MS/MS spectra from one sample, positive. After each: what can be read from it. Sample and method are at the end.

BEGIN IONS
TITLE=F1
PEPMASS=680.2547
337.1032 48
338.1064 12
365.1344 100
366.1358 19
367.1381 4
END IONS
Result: Ranked ion formulas (unconfirmed): C32H42NO15+ (100% of fragment height). Elutes at 474 s.

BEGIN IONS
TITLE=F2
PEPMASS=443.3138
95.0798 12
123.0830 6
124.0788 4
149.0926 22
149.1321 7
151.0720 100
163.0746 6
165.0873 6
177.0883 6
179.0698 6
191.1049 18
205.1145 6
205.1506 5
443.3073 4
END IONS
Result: Best ion formula, uncertain: C28H43O4+. A better scan would help confirm this. Much of the strong signal is not assigned to this ion. Elutes at 489 s.

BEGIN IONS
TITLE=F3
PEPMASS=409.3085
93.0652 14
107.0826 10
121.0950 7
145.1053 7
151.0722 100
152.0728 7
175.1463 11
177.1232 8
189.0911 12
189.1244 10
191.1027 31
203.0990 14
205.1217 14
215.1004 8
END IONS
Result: Best ion formula, uncertain: C28H41O2+. A better scan would help confirm this. Much of the strong signal is not assigned to this ion. Elutes at 498 s.

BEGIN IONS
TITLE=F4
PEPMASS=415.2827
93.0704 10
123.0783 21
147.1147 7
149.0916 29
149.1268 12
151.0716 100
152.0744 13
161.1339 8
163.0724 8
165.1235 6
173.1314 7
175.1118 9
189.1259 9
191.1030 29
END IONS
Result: Ion formula C26H39O4+; adduct and structure open. Much of the strong signal is not assigned to this ion. Elutes at 500 s.

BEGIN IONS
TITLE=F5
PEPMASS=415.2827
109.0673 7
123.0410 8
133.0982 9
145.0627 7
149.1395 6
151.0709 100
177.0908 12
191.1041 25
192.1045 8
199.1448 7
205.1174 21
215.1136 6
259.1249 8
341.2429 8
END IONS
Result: Best ion formula, uncertain: C26H39O4+. Much of the strong signal is not assigned to this ion. Elutes at 502 s.

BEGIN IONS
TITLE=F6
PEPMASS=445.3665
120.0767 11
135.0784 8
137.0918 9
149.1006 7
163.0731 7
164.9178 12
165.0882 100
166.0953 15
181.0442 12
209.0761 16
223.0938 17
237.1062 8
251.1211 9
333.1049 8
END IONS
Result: Best ion formula, uncertain: C29H49O3+. Elutes at 504 s.
Fragment ions: m/z 165.0882 C10H13O2+ | m/z 163.0731 C10H11O2+ | m/z 135.0784 C9H11O+

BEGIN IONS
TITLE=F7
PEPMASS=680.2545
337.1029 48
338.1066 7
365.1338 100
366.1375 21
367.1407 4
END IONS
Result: Ranked ion formulas (unconfirmed): C32H42NO15+ (92% of fragment height). Elutes at 507 s.

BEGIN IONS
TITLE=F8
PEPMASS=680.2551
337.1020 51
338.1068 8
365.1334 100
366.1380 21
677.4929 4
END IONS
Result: Ranked ion formulas (unconfirmed): C32H42NO15+ (89% of fragment height). Elutes at 508 s.

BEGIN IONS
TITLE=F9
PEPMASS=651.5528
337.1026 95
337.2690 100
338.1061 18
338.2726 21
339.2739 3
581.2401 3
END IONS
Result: Ion formula C38H76NaO6+; adduct and structure open. Another ion of the same compound would help confirm this. Elutes at 512 s.

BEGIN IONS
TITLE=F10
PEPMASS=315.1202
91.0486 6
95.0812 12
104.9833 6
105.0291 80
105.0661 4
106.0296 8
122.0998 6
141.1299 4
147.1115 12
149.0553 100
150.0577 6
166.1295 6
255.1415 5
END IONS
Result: Likely formula C16H20O5 ([M+Na]+, ion C16H20NaO5+). A better scan would help confirm this. Elutes at 520 s.
Fragment ions: m/z 149.0553 C7H10NaO2+ loss of C9H10O3 | m/z 105.0291 C5H6NaO+
Candidates for C16H20O5 [M+Na]+, with the chance of each: 2-[2-(2-prop-2-ynoxyethoxy)ethoxy]ethyl benzoate, C#CCOCCOCCOCCOC(=O)c1ccccc1: 0.31 | other: 0.69

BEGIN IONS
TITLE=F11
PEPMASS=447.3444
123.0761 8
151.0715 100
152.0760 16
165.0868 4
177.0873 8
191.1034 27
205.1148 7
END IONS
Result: Best ion formula, uncertain: C28H47O4+. A better scan would help confirm this. Much of the strong signal is not assigned to this ion. Elutes at 530 s.

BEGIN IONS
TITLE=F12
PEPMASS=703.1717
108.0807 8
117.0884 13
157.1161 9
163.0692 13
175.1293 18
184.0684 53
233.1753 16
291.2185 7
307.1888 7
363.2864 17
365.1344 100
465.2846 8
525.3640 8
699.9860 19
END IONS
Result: Not annotated. Elutes at 531 s.

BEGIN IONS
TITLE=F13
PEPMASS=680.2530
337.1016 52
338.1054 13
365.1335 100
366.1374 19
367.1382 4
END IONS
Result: Ranked ion formulas (unconfirmed): C32H42NO15+ (89% of fragment height). Elutes at 538 s.

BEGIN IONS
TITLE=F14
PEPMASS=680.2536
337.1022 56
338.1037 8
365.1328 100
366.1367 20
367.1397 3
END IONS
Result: Ranked ion formulas (unconfirmed): C32H42NO15+ (93% of fragment height). Elutes at 540 s.

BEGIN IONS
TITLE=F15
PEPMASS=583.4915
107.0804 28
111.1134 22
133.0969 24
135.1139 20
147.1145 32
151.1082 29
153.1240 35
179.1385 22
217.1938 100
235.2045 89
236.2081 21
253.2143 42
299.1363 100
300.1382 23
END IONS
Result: Low-mass fragments fit 147.1145 C11H15+. Elutes at 572 s.

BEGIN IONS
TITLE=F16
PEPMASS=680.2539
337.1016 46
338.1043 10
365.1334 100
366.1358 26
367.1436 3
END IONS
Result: Ranked ion formulas (unconfirmed): C32H42NO15+ (96% of fragment height). Elutes at 574 s.

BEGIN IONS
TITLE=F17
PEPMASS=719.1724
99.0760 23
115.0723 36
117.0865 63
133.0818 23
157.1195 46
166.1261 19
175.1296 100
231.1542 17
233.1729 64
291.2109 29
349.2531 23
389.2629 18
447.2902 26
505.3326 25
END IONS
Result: Unknown. Elutes at 583 s.

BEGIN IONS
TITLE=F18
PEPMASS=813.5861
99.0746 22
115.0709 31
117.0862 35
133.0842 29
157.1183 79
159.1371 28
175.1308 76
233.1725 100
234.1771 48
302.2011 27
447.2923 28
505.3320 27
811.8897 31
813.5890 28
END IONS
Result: Low-mass fragments fit 159.1371 C9H19O2+. Elutes at 584 s.

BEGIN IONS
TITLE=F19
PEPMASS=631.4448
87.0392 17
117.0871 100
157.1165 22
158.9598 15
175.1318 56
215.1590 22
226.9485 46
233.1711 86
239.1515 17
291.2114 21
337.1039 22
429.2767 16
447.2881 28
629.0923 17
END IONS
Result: No annotation. Elutes at 626 s.

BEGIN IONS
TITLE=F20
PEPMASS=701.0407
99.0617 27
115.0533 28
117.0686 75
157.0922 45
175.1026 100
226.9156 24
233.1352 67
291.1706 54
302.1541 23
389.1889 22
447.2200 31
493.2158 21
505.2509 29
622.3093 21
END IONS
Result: Low-mass fragments fit 117.0686 C9H9+, 115.0533 C9H7+. Elutes at 632 s.

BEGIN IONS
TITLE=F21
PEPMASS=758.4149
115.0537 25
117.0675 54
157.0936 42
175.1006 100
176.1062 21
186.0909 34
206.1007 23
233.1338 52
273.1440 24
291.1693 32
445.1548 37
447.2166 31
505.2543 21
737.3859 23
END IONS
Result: Low-mass fragments fit 115.0537 C9H7+. Elutes at 633 s.

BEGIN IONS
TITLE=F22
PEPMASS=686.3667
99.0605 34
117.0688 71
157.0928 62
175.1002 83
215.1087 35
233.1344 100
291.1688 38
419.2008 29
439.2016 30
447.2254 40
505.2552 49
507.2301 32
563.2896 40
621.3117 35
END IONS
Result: Low-mass fragments fit 117.0688 C9H9+. Elutes at 636 s.

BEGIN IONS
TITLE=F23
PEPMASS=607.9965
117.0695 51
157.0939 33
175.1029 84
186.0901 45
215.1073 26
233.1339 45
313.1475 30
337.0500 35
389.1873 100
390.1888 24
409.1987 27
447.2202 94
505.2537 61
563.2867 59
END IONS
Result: Low-mass fragments fit 117.0695 C9H9+. Elutes at 639 s.

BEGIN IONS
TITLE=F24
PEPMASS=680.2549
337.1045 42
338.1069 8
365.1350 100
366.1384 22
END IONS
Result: Ranked ion formulas (unconfirmed): C32H42NO15+ (90% of fragment height). Elutes at 686 s.

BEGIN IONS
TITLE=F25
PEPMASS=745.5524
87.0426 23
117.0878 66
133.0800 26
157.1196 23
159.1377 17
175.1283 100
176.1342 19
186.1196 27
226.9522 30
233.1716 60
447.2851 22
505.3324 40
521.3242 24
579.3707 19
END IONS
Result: Low-mass fragments fit 87.0426 C4H7O2+. Elutes at 742 s.

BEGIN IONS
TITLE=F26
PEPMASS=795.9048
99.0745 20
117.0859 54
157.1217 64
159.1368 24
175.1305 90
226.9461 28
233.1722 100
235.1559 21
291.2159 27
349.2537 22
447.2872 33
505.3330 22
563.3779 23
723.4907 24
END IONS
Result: Low-mass fragments fit 159.1368 C9H19O2+, 157.1217 C9H17O2+. Elutes at 770 s.

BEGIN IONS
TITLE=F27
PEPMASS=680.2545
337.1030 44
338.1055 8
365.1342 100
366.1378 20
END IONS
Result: Ranked ion formulas (unconfirmed): C30H43NNaO15+ (100% of fragment height). Elutes at 784 s.

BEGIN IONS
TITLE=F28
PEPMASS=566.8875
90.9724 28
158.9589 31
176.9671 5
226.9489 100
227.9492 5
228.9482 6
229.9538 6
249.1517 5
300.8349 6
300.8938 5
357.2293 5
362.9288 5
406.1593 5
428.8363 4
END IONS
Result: Likely inorganic or metal-containing ion. Elutes at 795 s.

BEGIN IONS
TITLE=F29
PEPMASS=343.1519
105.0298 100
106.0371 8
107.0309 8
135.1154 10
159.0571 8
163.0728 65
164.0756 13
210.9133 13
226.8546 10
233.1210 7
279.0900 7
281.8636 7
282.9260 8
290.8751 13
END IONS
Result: Ion formula C20H23O5+; adduct and structure open. Much of the strong signal is not assigned to this ion. Elutes at 817 s.

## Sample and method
Organism or sample type: Mus musculus
MS platform: maXis
Material: feces
Strain: C57BL/6NHsd
Dataset: Letrozole Treated Mice Fecal Metabolome
